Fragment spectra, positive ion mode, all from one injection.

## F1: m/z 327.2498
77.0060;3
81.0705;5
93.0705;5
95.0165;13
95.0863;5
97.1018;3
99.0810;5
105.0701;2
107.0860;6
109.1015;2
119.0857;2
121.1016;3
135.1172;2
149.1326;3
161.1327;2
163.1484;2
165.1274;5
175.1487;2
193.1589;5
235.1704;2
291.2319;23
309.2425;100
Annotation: Fragments with one fitting formula: 107.0860 C8H11+, 95.0863 C7H11+, 81.0705 C6H9+. No confident formula. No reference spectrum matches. Eluted at 472 s.

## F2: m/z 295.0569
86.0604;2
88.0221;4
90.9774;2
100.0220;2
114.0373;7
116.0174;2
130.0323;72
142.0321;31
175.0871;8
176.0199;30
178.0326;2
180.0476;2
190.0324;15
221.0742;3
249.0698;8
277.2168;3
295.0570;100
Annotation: Likely formula C13H14N2O2S2 ([M+H]+, ion C13H15N2O2S2+). Eluted at 436 s.
Peak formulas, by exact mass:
88.0221: C3H6NS+
114.0373: C5H8NS+
130.0323: C5H8NOS+
142.0321: C6H8NOS+
175.0871: C10H11N2O+
176.0199: C6H10NOS2+
190.0324: C10H8NOS+
221.0742: C11H13N2OS+
249.0698: C12H13N2O2S+
295.0570: precursor
Structure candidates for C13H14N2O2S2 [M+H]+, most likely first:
0.19 CN1C(=O)CSC1C1CSC(c2ccccc2O)=N1 (in silico)
0.81 not listed

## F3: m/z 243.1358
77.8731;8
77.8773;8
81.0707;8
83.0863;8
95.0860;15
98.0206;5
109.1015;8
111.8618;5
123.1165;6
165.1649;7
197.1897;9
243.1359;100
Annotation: Ion formula probably C14H20NaO2+. A better scan would help confirm this. Eluted at 474 s.
Peak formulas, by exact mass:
81.0707: C6H9+
83.0863: C6H11+
95.0860: C7H11+
109.1015: C8H13+
123.1165: C9H15+
243.1359: precursor

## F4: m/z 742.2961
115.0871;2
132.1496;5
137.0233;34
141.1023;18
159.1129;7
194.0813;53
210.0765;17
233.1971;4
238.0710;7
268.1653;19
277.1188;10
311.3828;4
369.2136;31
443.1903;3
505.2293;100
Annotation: [M+H]+ of C35H43N5O13; best candidate, uncertain: CC(O)C(NC(=O)c1cccc(O)c1O)C(=O)NCCCN(CCCNC(=O)c1cccc(O)c1O)C(=O)C(NC(=O)c1cccc(O)c1O)C(C)O. Eluted at 365 s.
Peak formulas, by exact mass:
132.1496: C6H18N3+
137.0233: C7H5O3+
141.1023: C7H13N2O+
159.1129: C7H15N2O2+
194.0813: C10H12NO3+
210.0765: C10H12NO4+
238.0710: C11H12NO5+
268.1653: C13H22N3O3+
277.1188: C14H17N2O4+
Structure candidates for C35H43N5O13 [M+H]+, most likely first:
0.54 CC(O)C(NC(=O)c1cccc(O)c1O)C(=O)NCCCN(CCCNC(=O)c1cccc(O)c1O)C(=O)C(NC(=O)c1cccc(O)c1O)C(C)O
0.46 not listed

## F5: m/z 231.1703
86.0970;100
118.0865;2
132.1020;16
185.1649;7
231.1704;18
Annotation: [M+H]+ of C11H22N2O3; a weak lead is H-Ile-Val-OH, CCC(C)C(N)C(=O)NC(C(=O)O)C(C)C or something close to it. Class: Carboxylic acids and derivatives. Eluted at 263 s.
Peak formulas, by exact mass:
86.0970: C5H12N+
132.1020: C6H14NO2+
185.1649: C10H21N2O+
231.1704: precursor
Structure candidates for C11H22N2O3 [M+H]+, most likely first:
0.42 H-Ile-Val-OH, CCC(C)C(N)C(=O)NC(C(=O)O)C(C)C
0.06 Leucylvaline, CC(C)CC(N)C(=O)NC(C(=O)O)C(C)C
0.52 not listed

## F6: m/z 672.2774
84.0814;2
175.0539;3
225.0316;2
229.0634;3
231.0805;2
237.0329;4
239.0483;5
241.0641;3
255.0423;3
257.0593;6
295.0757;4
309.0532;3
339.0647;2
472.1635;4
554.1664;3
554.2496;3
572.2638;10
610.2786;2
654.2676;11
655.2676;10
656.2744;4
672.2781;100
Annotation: Losses from the precursor: H2O to 654.2676. Fragments with one fitting formula: 84.0814 C5H10N+. No confident formula. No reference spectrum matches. Eluted at 266 s.

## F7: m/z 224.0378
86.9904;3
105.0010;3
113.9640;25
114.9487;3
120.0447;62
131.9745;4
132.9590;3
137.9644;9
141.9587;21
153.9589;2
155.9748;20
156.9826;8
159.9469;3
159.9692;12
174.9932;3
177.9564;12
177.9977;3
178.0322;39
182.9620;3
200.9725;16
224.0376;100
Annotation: [M+H]+ of C10H9NO3S, probably Dihydroaeruginoic acid, O=C(O)C1CSC(c2ccccc2O)=N1. Class: Carboxylic acids and derivatives. Eluted at 397 s.
Peak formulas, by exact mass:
86.9904: C3H3OS+
105.0010: C3H5O2S+
113.9640: C3NO2S+
120.0447: C7H6NO+
131.9745: C3H2NO3S+
141.9587: C4NO3S+
156.9826: C5H3NO3S+•
178.0322: C9H8NOS+
224.0376: precursor
Structure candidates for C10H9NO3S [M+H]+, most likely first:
0.90 Dihydroaeruginoic acid, O=C(O)C1CSC(c2ccccc2O)=N1
0.10 not listed

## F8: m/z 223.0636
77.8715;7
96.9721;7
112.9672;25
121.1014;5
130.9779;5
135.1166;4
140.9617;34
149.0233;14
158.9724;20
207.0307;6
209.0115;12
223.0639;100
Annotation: No confident formula. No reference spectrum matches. Eluted at 463 s.

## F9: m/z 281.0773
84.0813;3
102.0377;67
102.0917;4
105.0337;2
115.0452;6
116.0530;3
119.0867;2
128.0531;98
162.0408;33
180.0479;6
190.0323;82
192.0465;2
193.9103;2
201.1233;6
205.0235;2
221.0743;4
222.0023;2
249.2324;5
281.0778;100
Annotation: [M+H]+ of C13H16N2OS2; best candidate, uncertain: CN1CCSC1C1CSC(c2ccccc2O)=N1. Eluted at 410 s.
Peak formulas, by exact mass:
102.0377: C4H8NS+
102.0917: C5H12NO+
128.0531: C6H10NS+
162.0408: C6H12NS2+
180.0479: C9H10NOS+
190.0323: C10H8NOS+
221.0743: C11H13N2OS+
281.0778: precursor
Structure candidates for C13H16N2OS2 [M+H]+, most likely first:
0.67 CN1CCSC1C1CSC(c2ccccc2O)=N1
0.33 not listed

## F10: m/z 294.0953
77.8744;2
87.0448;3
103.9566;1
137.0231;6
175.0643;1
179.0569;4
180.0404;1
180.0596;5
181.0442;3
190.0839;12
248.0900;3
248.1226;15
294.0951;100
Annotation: Composition C12H17NNaO6+; not identified further. Another ion of the same compound would help confirm this. Eluted at 333 s.
Peak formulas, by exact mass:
87.0448: C4H7O2+
137.0231: C7H5O3+
179.0569: C9H9NO3+•
190.0839: C9H13NNaO2+
248.0900: C11H15NNaO4+
294.0951: precursor

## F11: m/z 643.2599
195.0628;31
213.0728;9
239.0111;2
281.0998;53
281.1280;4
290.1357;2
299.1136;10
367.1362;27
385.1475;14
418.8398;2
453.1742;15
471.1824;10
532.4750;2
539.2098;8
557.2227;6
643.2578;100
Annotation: [M+Na]+ of C28H44O15, probably CC(O)CC(=O)OC(C)CC(=O)OC(C)CC(=O)OC(C)CC(=O)OC(C)CC(=O)OC(C)CC(=O)OC(C)CC(=O)O. Class: Carboxylic acids and derivatives. Eluted at 440 s.
Peak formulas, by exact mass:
195.0628: C8H12NaO4+
213.0728: C8H14NaO5+
281.0998: C12H18NaO6+
299.1136: C14H19O7+
367.1362: C16H24NaO8+
385.1475: C16H26NaO9+
471.1824: C20H32NaO11+
539.2098: C24H36NaO12+
643.2578: precursor
Structure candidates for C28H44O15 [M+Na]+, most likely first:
0.79 CC(O)CC(=O)OC(C)CC(=O)OC(C)CC(=O)OC(C)CC(=O)OC(C)CC(=O)OC(C)CC(=O)OC(C)CC(=O)O
0.21 not listed

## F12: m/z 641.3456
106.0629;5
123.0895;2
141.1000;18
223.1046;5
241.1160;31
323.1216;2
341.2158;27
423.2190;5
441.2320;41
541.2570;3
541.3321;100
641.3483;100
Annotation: [M+Na]+ of C27H50N6O10; a weak lead is Desferrioxamine G1, NCCCCCN(O)C(=O)CCC(O)=NCCCCCN(O)C(=O)CCC(O)=NCCCCCN(O)C(=O)CCC(=O)O or something close to it. Class: Fatty Acyls. Eluted at 260 s.
Peak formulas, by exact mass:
106.0629: C5H9NNa+
141.1000: C5H14N2NaO+
241.1160: C9H18N2NaO4+
541.3321: C23H46N6NaO7+
641.3483: precursor
Structure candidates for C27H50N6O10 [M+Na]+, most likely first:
0.39 Desferrioxamine G1, NCCCCCN(O)C(=O)CCC(O)=NCCCCCN(O)C(=O)CCC(O)=NCCCCCN(O)C(=O)CCC(=O)O
0.61 not listed

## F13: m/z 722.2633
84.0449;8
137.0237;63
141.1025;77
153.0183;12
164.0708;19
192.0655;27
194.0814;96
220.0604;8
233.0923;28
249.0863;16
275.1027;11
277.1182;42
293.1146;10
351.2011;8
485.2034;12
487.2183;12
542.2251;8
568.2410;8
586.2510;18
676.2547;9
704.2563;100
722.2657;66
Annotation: Fragments with one fitting formula: 141.1025 C7H13N2O+, 84.0449 C4H6NO+. No confident formula. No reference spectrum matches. Eluted at 443 s.

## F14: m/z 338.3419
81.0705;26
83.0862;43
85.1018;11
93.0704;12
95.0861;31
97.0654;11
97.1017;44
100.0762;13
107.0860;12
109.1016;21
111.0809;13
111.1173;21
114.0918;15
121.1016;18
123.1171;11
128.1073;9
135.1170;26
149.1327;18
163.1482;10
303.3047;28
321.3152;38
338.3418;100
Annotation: Likely formula C22H43NO ([M+H]+, ion C22H44NO+). Class: Fatty Acyls. Eluted at 484 s.
Peak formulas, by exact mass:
81.0705: C6H9+
83.0862: C6H11+
85.1018: C6H13+
93.0704: C7H9+
95.0861: C7H11+
97.0654: C6H9O+
97.1017: C7H13+
100.0762: C5H10NO+
107.0860: C8H11+
109.1016: C8H13+
111.0809: C7H11O+
111.1173: C8H15+
114.0918: C6H12NO+
121.1016: C9H13+
123.1171: C9H15+
128.1073: C7H14NO+
135.1170: C10H15+
149.1327: C11H17+
163.1482: C12H19+
303.3047: C22H39+
321.3152: C22H41O+
338.3418: precursor

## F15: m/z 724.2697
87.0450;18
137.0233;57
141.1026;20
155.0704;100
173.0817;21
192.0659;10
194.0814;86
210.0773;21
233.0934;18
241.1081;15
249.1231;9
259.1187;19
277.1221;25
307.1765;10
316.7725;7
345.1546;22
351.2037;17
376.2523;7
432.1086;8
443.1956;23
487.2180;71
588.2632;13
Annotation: Fragments with one fitting formula: 155.0704 C8H11O3+, 141.1026 C7H13N2O+. Candidate ion formulas, none certain: C34H43N3NaO13+ (score 0.24, explains 92%). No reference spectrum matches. Eluted at 449 s.

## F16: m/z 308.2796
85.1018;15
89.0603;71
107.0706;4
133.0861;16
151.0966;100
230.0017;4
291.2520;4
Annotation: [M+NH4]+ of C16H34O4; a weak lead is 2-[2-(2-decoxyethoxy)ethoxy]ethanol, CCCCCCCCCCOCCOCCOCCO or something close to it. Class: Organooxygen compounds. Eluted at 477 s.
Peak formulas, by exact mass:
85.1018: C6H13+
107.0706: C4H11O3+
151.0966: C6H15O4+
291.2520: C16H35O4+
Structure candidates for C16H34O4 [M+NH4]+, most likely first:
0.56 2-[2-(2-decoxyethoxy)ethoxy]ethanol, CCCCCCCCCCOCCOCCOCCO
0.11 2-[2-[2-(8-methylnonoxy)ethoxy]ethoxy]ethanol, CC(C)CCCCCCCOCCOCCOCCO
0.33 not listed

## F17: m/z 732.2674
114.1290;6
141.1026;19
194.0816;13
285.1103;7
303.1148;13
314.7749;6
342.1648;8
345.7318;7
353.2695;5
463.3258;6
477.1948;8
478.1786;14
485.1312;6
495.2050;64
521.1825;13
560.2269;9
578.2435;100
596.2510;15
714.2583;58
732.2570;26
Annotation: Losses from the precursor: H2O to 714.2583. Candidate ion formulas, none certain: C34H40F2N5O11+ (score 0.51, explains 90%); C30H47NNaO18+ (score 0.37, explains 84%); C40H38N5O9+ (score 0.12, explains 87%). The first would be C34H39F2N5O11 as [M+H]+. Under C34H40F2N5O11+: assigned ions: 714.2583 C34H38F2N5O10+, 285.1103 C9H18FN2O7+, 141.1026 C7H13N2O+. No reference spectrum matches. Eluted at 414 s.

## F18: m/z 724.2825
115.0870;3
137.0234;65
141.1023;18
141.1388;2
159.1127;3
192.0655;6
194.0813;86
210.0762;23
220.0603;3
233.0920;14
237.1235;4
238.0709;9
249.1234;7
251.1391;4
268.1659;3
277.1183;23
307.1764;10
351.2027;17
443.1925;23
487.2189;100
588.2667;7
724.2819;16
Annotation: Ion formula probably C35H42N5O12+. Eluted at 414 s.
Peak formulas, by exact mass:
137.0234: C7H5O3+
141.1023: C7H13N2O+
192.0655: C10H10NO3+
194.0813: C10H12NO3+
210.0762: C10H12NO4+
233.0920: C12H13N2O3+
237.1235: C12H17N2O3+
238.0709: C11H12NO5+
249.1234: C13H17N2O3+
251.1391: C13H19N2O3+
277.1183: C14H17N2O4+
588.2667: C28H38N5O9+
724.2819: precursor

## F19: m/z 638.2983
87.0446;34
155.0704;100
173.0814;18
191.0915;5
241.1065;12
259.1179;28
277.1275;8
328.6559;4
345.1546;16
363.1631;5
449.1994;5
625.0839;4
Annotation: [M+NH4]+ of C28H44O15, probably CC(O)CC(=O)OC(C)CC(=O)OC(C)CC(=O)OC(C)CC(=O)OC(C)CC(=O)OC(C)CC(=O)OC(C)CC(=O)O. Class: Carboxylic acids and derivatives. Eluted at 441 s.
Peak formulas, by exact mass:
87.0446: C4H7O2+
155.0704: C8H11O3+
173.0814: C8H13O4+
191.0915: C8H15O5+
241.1065: C12H17O5+
259.1179: C12H19O6+
277.1275: C12H21O7+
345.1546: C16H25O8+
Structure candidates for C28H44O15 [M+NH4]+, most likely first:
0.75 CC(O)CC(=O)OC(C)CC(=O)OC(C)CC(=O)OC(C)CC(=O)OC(C)CC(=O)OC(C)CC(=O)OC(C)CC(=O)O
0.25 not listed

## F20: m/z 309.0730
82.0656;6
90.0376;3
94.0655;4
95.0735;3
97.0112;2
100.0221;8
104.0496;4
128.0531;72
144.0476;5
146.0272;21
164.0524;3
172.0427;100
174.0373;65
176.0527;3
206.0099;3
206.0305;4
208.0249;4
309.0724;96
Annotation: [M+H]+ of C14H16N2O2S2; best candidate, uncertain: CN1C(C(=O)O)CSC1C1CSC(c2ccccc2)=N1. Class: Carboxylic acids and derivatives. Eluted at 381 s.
Peak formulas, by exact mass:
82.0656: C5H8N+
94.0655: C6H8N+
100.0221: C4H6NS+
128.0531: C6H10NS+
144.0476: C6H10NOS+
146.0272: C5H8NO2S+
172.0427: C7H10NO2S+
174.0373: C10H8NS+
309.0724: precursor
Structure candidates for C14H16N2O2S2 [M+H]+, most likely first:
0.60 CN1C(C(=O)O)CSC1C1CSC(c2ccccc2)=N1
0.40 not listed

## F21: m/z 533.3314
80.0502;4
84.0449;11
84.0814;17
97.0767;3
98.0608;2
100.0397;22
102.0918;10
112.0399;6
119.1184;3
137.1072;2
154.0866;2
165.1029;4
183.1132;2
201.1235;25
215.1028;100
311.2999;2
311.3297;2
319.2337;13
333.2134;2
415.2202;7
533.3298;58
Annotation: Likely formula C23H44N6O8 ([M+H]+, ion C23H45N6O8+). Class: Fatty Acyls. Eluted at 270 s.
Peak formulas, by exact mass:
84.0449: C4H6NO+
84.0814: C5H10N+
100.0397: C4H6NO2+
102.0918: C5H12NO+
112.0399: C5H6NO2+
165.1029: C9H13N2O+
201.1235: C9H17N2O3+
215.1028: C9H15N2O4+
319.2337: C14H31N4O4+
415.2202: C18H31N4O7+
533.3298: precursor
Structure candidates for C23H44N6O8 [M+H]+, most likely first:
0.30 NCCCCCN(O)C(=O)CCC(=O)NCCCCCN(O)C(=O)CCC(=O)NCCCCC[N+](=O)[O-]
0.04 NCCCCCN(O)C(=O)CCC(O)=NCCCCCN(O)C(=O)CCC(O)=NCCCCN(O)C=O (in silico)
0.66 not listed

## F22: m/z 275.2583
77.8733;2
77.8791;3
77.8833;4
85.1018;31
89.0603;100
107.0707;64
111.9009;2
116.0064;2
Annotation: [M+H]+ of C16H34O3; probably 2-(2-dodecoxyethoxy)ethanol, CCCCCCCCCCCCOCCOCCO or a near isomer. Class: Organooxygen compounds. Eluted at 502 s.
Peak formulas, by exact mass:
85.1018: C6H13+
107.0707: C4H11O3+
Structure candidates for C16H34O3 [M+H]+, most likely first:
0.76 2-(2-dodecoxyethoxy)ethanol, CCCCCCCCCCCCOCCOCCO
0.24 not listed

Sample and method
MS platform: Q Exactive
Material: siderophore standard mixture
Run type: standard
Dose: 1 uM iron
Study: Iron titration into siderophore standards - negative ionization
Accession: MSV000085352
